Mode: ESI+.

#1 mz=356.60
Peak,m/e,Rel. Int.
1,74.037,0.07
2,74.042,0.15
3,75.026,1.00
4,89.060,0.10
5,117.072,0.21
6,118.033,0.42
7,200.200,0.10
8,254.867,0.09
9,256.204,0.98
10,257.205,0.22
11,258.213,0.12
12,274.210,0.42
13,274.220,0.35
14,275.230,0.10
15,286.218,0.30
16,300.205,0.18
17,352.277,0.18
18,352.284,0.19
Fragments with one fitting formula: 89.060 C4H9O2+. No confident formula. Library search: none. It comes off at 12.7 min.

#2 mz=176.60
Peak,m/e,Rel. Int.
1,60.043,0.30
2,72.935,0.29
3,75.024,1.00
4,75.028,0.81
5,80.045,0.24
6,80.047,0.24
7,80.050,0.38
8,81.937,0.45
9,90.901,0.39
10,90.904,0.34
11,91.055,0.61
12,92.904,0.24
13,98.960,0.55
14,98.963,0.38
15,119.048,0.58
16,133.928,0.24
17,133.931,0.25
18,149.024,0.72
Reads as inorganic or metal-containing ion. This scan alone may not settle the call. Confidence 0.78. It comes off at 12.7 min.

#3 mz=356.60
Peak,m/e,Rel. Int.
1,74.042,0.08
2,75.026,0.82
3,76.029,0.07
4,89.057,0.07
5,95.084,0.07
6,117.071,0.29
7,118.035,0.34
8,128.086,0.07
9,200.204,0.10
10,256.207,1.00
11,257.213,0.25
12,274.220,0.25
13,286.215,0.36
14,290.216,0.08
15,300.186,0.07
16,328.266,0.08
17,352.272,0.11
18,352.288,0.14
No confident formula. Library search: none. It comes off at 12.7 min.

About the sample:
Sample metadata: method: in-house method, reversed-phase LC-HRMS; run type: blank
